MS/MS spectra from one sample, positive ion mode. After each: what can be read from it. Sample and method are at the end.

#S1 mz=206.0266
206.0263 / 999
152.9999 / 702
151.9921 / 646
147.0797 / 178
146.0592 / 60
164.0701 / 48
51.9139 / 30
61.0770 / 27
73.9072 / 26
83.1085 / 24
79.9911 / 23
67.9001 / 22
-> Formula candidates: C10H8NO2S+, score 0.97. If right, neutral C10H7NO2S, [M+H]+. Assuming C10H8NO2S+: fragments: 152.9999 C7H5O2S+, 146.0592 C9H8NO+. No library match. Observed at 2.6 min.

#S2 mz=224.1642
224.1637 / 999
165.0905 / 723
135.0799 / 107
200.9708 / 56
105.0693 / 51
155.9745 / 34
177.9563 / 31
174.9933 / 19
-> Best ion formula, uncertain: C13H22NO2+. Another ion of the same compound would help confirm this. Estimated probability 0.79. Observed at 2.7 min.
Peak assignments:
- 105.0693 C8H9+
- 135.0799 C9H11O+
- 165.0905 C10H13O2+
- 224.1637 C13H22NO2+ precursor

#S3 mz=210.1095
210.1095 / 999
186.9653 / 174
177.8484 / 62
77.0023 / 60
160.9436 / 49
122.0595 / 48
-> Best ion formula, uncertain: C9H17NNaO3+. Another ion of the same compound would help confirm this. Observed at 3.7 min.

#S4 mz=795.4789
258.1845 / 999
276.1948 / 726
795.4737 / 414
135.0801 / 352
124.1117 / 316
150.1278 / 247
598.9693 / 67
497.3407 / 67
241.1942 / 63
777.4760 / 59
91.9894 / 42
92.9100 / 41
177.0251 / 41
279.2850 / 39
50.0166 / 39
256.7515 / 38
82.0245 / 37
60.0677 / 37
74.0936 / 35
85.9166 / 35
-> Fragments with one fitting formula: 150.1278 C10H16N+, 135.0801 C9H11O+, 124.1117 C8H14N+. Formula: undetermined. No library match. Observed at 6.8 min.

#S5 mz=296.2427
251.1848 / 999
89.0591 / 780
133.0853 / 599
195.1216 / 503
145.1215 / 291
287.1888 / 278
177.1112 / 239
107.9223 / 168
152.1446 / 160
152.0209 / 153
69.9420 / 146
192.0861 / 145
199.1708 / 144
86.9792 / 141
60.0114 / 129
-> Losses from the precursor: C2H7N to 251.1848. Fragments with one fitting formula: 89.0591 C4H9O2+. Often a marker: 89.0591 (polyethylene glycol unit); isomers are possible. Formula: undetermined. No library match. Observed at 5.0 min.

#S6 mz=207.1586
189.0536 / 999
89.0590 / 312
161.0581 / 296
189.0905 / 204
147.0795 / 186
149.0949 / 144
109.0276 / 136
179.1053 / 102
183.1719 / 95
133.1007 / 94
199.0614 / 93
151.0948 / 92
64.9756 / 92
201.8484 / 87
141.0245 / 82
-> Ion formula C10H23O4+; adduct and structure open. A better scan would help confirm this. Observed at 4.8 min.

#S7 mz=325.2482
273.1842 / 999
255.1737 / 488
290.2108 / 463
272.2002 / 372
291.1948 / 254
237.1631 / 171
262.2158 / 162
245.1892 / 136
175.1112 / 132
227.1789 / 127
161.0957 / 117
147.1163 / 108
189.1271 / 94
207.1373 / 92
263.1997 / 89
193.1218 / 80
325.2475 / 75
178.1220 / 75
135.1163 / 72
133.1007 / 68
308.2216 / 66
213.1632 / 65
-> Best ion formula, uncertain: C18H33N2O3+. Another ion of the same compound would help confirm this. Some main peaks are unassigned, so the spectrum may be mixed. Observed at 6.1 min.

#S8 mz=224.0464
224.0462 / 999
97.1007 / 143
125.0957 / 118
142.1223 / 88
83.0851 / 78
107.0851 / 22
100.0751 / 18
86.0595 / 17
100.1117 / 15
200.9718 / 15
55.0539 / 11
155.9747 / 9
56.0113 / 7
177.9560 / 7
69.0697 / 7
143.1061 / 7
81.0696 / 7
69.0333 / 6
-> Fragments with one fitting formula: 107.0851 C8H11+, 86.0595 C4H8NO+, 55.0539 C4H7+. Formula: undetermined. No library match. Observed at 6.2 min.

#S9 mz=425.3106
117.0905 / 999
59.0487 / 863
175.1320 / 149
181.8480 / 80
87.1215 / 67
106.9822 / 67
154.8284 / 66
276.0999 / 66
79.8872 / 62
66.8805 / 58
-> [M+H]+ of C21H44O8; probably PPG (7), CC(O)COC(C)COC(C)COC(C)COC(C)COC(C)COC(C)CO or a near isomer. Class: Organooxygen compounds. Estimated probability 0.71. Observed at 6.3 min.
Ranked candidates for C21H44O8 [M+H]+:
- PPG (7), CC(O)COC(C)COC(C)COC(C)COC(C)COC(C)COC(C)CO (0.47)
- OCCCOCCCOCCCOCCCOCCCOCCCOCCCO (0.09)
- CC(O)COCC(C)OCC(C)OCC(C)OCC(C)OCC(C)OCC(C)O (0.04)
- none of these (0.40)
Peak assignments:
- 59.0487 C3H7O+
- 117.0905 C6H13O2+
- 175.1320 C9H19O3+

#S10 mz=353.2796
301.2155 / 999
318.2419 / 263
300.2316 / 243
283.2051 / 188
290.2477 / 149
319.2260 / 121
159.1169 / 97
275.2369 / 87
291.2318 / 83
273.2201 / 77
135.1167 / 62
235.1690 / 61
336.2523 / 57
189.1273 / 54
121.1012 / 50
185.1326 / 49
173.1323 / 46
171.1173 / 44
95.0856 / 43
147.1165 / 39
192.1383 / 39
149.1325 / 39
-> Best ion formula, uncertain: C20H37N2O3+. Another ion of the same compound would help confirm this. Some main peaks are unassigned, so the spectrum may be mixed. Observed at 7.2 min.

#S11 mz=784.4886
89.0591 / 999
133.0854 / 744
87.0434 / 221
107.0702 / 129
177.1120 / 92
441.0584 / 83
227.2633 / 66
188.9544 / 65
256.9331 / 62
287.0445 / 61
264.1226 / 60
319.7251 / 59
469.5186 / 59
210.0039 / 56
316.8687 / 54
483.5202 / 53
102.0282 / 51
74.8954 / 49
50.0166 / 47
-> Likely HO-PEG17-OH, OCCOCCOCCOCCOCCOCCOCCOCCOCCOCCOCCOCCOCCOCCOCCOCCOCCO (C34H70O18, [M+NH4]+). Estimated probability 0.84. Observed at 4.5 min.
Ranked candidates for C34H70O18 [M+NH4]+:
- HO-PEG17-OH, OCCOCCOCCOCCOCCOCCOCCOCCOCCOCCOCCOCCOCCOCCOCCOCCOCCO (0.84)
- none of these (0.16)
Peak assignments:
- 87.0434 C4H7O2+
- 89.0591 C4H9O2+ (piece *CCOCCO)
- 107.0702 C4H11O3+ (piece *OCCOCCO)
- 133.0854 C6H13O3+ (piece *CCOCCOCCO)
- 177.1120 C8H17O4+ (piece *CCOCCOCCOCCO)
- 264.1226 C14H18NO4+

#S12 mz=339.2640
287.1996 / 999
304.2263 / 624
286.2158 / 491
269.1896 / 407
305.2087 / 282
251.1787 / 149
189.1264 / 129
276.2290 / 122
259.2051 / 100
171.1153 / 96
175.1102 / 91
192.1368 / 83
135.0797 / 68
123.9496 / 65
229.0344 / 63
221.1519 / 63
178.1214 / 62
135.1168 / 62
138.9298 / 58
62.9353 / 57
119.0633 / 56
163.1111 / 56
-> Best ion formula, uncertain: C19H35N2O3+. Some main peaks are unassigned, so the spectrum may be mixed. Observed at 6.6 min.

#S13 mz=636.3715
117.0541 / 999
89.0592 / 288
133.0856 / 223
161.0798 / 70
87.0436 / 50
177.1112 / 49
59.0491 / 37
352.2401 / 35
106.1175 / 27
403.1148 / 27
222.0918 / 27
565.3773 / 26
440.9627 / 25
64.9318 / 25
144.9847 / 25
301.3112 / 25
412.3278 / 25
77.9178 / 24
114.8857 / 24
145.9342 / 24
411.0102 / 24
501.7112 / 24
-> Fragments with one fitting formula: 133.0856 C6H13O3+, 117.0541 C5H9O3+, 89.0592 C4H9O2+, 87.0436 C4H7O2+. Often a marker: 133.0856 (polyethylene glycol unit), 89.0592 (polyethylene glycol unit); isomers are possible. Formula: undetermined. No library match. Observed at 4.7 min.

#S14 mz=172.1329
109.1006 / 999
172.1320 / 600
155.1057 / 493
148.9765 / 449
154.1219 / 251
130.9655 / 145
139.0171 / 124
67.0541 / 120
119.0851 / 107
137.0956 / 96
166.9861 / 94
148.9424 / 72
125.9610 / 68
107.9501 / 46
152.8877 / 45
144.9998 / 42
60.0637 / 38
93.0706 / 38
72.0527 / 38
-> Ion formula C9H18NO2+; adduct and structure open. A better scan would help confirm this. Estimated probability 0.98. Observed at 3.8 min.
Peak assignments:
- 67.0541 C5H7+
- 109.1006 C8H13+
- 119.0851 C9H11+
- 137.0956 C9H13O+
- 154.1219 C9H16NO+
- 155.1057 C9H15O2+
- 172.1320 C9H18NO2+ precursor

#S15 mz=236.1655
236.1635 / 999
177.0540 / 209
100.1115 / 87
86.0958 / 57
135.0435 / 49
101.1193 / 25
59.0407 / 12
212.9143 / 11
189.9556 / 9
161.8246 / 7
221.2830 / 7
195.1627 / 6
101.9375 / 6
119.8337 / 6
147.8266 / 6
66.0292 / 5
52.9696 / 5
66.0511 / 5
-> Fragments with one fitting formula: 100.1115 C6H14N+, 86.0958 C5H12N+. Often a marker: 86.0958 (leucine or isoleucine immonium); isomers are possible. Formula: undetermined. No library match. Observed at 1.9 min.

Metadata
MS platform: Q Exactive
Study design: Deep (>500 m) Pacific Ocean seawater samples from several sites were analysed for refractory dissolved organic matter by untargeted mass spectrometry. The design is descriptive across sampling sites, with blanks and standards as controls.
Run type: blank
Project: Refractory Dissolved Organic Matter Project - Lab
